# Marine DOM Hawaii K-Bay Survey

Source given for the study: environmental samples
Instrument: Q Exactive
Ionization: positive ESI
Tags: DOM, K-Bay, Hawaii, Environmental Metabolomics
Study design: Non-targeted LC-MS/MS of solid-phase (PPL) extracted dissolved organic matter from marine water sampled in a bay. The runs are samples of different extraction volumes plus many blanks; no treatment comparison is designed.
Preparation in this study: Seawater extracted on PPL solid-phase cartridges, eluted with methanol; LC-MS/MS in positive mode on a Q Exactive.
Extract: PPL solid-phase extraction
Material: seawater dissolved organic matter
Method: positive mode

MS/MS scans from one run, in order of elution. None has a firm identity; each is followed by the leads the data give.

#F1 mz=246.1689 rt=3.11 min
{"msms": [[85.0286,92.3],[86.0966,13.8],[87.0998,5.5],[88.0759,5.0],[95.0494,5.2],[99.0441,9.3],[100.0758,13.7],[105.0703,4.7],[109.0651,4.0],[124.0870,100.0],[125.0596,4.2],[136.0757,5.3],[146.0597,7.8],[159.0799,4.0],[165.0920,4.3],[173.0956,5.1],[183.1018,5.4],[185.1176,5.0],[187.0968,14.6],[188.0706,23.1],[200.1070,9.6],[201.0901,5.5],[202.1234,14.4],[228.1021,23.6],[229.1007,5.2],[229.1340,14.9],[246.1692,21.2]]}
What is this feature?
Tentative composition C12H24NO4+.

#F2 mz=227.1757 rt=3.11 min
{"msms": [[83.0858,5.6,"C6H11+"],[100.1122,100.0,"C6H14N+"],[101.1155,8.6],[163.9403,6.9],[167.1179,4.7,"C9H15N2O+ (loss of C3H8O)"],[181.9516,4.8],[209.1652,30.6,"C12H21N2O+ (loss of H2O)"],[210.1677,4.6],[227.1756,43.7,"C12H23N2O2+ (precursor)"]]}
What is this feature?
Likely formula C12H22N2O2 ([M+H]+, ion C12H23N2O2+). Confidence 0.83.
Possible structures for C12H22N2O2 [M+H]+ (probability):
  1,8-diazacyclotetradecane-2,7-dione, O=C1CCCCC(=O)NCCCCCCN1: 25%
  not listed: 75%

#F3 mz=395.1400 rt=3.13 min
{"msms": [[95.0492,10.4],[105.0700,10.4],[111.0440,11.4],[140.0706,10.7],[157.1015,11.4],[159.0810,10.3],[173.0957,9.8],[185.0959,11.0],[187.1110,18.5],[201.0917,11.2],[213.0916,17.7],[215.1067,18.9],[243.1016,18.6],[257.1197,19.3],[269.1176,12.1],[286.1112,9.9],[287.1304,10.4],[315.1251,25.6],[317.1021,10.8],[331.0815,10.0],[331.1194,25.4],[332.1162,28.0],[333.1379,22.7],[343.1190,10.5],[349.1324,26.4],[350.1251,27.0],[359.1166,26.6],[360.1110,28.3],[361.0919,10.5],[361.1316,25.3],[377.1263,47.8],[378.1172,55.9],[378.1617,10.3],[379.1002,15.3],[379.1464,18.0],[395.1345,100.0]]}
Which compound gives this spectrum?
Small ions: 157.1015 C12H13+, 105.0700 C8H9+.

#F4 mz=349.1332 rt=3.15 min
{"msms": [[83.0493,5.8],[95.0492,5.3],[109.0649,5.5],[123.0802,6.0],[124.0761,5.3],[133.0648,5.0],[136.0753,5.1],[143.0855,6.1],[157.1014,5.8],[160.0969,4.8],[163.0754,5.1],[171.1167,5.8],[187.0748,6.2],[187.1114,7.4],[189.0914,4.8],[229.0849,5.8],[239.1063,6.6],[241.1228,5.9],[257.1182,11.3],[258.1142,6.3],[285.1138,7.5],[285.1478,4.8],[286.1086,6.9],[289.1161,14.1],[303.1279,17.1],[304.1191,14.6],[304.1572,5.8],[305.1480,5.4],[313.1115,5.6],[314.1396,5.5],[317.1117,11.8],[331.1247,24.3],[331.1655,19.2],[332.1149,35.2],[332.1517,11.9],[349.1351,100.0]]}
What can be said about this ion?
Neutral losses: H2O to 331.1247, 2 H2O to 313.1115, CH2O2 to 303.1279. Small ions: 171.1167 C13H15+, 157.1014 C12H13+, 143.0855 C11H11+.

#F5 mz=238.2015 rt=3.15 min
{"msms": [[83.0494,4.1,"C5H7O+"],[93.0698,7.6,"C7H9+"],[105.0701,4.8,"C8H9+"],[107.0856,4.8,"C8H11+"],[109.0650,4.8,"C7H9O+"],[117.0911,100.0,"C6H13O2+"],[118.0944,9.7],[119.0857,9.6,"C9H11+"],[121.0650,8.1],[123.0805,9.2,"C8H11O+"],[133.1008,7.4],[135.0803,4.7],[147.0808,9.8],[151.0753,9.3],[163.0759,9.5],[165.0911,4.2],[175.0761,7.5],[175.1115,5.0],[175.1333,4.6,"C9H19O3+ (loss of C2H9NO)"],[179.0335,4.2],[179.0704,8.6],[192.1020,8.1],[193.0858,11.9],[193.1437,82.1,"C9H21O4+ (loss of C2H7N)"],[194.1175,10.9],[194.1475,12.1],[220.0971,13.3],[220.1338,10.0],[221.0789,6.5],[221.1153,4.7],[221.1321,4.4],[238.2007,4.0,"C11H28NO4+ (precursor)"]]}
Which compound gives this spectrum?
Tentative composition C11H28NO4+. This spectrum alone may not be enough to confirm it. Confidence 0.59.

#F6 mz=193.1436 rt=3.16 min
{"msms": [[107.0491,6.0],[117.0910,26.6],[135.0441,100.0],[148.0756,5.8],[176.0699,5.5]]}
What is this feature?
Likely formula C9H20O4 ([M+H]+, ion C9H21O4+). Some main peaks are unassigned, so the spectrum may be mixed.

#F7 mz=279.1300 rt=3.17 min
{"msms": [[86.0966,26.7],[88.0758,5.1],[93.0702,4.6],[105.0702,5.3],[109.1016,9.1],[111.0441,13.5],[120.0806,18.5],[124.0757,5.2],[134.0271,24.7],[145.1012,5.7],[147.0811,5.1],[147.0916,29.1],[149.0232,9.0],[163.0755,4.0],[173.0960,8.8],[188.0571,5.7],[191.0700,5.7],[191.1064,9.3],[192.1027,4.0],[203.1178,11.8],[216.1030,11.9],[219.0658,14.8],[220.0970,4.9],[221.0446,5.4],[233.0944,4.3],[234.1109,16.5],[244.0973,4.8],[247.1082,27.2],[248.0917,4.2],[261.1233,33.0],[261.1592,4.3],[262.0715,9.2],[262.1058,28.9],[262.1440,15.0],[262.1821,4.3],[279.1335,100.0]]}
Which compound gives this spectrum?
Small ions: 120.0806 C8H10N+, 109.1016 C8H13+, 105.0702 C8H9+, 93.0702 C7H9+, 88.0758 C4H10NO+, 86.0966 C5H12N+.

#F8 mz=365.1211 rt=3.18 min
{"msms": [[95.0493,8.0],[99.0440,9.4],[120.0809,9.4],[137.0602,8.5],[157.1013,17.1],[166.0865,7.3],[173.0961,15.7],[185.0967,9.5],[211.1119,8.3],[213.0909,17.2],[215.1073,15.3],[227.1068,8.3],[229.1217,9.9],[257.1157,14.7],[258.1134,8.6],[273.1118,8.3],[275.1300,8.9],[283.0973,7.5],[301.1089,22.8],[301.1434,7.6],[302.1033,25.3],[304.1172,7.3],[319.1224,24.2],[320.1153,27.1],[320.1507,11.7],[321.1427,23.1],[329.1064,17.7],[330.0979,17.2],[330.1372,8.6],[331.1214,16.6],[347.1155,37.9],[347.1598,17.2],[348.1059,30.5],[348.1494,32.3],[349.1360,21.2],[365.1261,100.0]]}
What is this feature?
Small ions: 157.1013 C12H13+, 120.0809 C8H10N+.

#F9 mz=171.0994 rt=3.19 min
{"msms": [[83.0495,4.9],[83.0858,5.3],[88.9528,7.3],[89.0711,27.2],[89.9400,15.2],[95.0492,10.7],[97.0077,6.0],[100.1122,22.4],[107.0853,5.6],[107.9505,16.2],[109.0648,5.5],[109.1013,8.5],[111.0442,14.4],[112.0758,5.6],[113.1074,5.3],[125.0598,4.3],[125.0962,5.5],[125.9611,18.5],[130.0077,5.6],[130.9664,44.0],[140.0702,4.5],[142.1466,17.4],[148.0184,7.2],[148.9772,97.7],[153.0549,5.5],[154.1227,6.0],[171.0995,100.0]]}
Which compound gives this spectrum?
Small ions: 113.1074 C6H13N2+.

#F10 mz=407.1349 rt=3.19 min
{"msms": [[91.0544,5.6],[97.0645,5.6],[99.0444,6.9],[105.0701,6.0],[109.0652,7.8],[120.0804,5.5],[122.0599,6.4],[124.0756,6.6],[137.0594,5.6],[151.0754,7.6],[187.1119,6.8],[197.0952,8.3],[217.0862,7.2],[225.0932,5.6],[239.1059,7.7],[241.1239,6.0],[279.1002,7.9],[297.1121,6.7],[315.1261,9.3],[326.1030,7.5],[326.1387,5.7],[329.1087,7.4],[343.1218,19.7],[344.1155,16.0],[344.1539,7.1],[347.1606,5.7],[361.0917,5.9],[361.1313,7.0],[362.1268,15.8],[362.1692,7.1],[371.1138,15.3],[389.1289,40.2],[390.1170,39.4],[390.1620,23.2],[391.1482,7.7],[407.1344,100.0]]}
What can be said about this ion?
Neutral losses: 2 H2O to 371.1138, CH2O2 to 361.1313, C2H6O to 361.0917. Small ions: 120.0804 C8H10N+, 105.0701 C8H9+, 91.0544 C7H7+.

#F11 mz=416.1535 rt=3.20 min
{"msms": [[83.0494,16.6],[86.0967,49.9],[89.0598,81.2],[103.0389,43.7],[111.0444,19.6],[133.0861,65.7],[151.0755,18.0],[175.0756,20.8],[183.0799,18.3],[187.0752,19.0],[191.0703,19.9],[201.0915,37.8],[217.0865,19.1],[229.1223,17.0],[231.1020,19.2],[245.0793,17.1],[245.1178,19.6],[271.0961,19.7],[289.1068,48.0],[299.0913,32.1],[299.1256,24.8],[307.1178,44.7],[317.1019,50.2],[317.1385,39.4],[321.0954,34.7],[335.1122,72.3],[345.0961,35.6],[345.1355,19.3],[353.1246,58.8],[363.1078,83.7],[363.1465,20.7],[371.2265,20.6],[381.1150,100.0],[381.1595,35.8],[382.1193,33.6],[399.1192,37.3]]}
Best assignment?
Neutral losses: H2O + NH3 to 381.1150. Small ions: 103.0389 C4H7O3+, 89.0598 C4H9O2+, 86.0967 C5H12N+.

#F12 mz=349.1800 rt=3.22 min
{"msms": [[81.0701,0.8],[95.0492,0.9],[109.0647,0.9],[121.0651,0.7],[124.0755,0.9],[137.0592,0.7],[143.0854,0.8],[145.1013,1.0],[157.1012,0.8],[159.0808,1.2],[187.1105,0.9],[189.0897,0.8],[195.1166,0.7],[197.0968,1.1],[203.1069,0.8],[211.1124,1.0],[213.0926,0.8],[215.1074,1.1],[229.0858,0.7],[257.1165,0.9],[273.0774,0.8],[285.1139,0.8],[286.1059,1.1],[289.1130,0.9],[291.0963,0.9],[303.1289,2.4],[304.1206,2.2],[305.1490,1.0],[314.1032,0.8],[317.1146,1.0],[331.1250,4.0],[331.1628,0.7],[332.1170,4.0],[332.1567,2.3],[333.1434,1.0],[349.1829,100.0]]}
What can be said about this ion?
Small ions: 157.1012 C12H13+, 145.1013 C11H13+, 143.0854 C11H11+, 81.0701 C6H9+.

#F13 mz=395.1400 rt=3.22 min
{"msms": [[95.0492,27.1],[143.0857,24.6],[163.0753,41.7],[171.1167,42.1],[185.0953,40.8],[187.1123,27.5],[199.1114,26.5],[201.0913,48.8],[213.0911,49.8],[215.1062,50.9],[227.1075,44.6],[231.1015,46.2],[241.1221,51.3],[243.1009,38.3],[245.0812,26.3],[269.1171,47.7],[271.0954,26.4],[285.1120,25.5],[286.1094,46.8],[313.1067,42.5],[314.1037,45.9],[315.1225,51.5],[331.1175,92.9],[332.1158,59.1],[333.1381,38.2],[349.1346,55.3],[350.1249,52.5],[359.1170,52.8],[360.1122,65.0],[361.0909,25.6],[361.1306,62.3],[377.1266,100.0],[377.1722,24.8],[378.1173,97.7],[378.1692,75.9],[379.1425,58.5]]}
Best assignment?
Neutral losses: CH2O2 to 349.1346. Small ions: 171.1167 C13H15+, 143.0857 C11H11+.

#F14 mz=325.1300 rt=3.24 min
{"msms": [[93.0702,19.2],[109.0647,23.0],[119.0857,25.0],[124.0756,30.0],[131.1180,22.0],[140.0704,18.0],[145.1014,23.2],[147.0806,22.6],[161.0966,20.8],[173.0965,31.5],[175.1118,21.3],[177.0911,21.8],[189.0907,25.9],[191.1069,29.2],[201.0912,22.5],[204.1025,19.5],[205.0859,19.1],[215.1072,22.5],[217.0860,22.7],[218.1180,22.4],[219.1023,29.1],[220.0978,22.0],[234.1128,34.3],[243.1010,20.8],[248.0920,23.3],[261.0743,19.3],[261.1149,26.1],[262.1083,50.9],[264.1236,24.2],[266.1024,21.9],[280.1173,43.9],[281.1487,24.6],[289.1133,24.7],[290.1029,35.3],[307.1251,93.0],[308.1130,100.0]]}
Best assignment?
Reads as calcium adduct ion (CaC13H26O5Na+). Confidence 0.71.

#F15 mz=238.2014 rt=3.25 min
{"msms": [[89.0597,4.9,"C4H9O2+"],[99.0806,6.6,"C6H11O+"],[105.0700,6.5,"C8H9+"],[107.0853,6.2,"C8H11+"],[117.0912,100.0,"C6H13O2+"],[118.0944,11.7],[133.1013,5.2],[147.0803,4.7],[151.0755,6.0],[165.0546,4.8],[165.0911,5.3],[175.0756,4.8],[175.1336,10.3,"C9H19O3+ (loss of C2H9NO)"],[179.0701,4.9],[192.1024,5.1],[193.0862,7.7],[193.1437,71.4,"C9H21O4+ (loss of C2H7N)"],[194.1468,12.5],[220.0975,4.9],[220.1342,4.4]]}
Identity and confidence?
Tentative composition C11H28NO4+. This spectrum alone may not be enough to confirm it. Confidence 0.67.

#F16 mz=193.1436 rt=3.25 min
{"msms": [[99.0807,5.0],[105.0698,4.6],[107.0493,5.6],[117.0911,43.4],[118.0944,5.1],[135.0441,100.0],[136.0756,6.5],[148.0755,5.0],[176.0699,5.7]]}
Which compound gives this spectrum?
Likely formula C9H20O4 ([M+H]+, ion C9H21O4+). Some main peaks are unassigned, so the spectrum may be mixed.
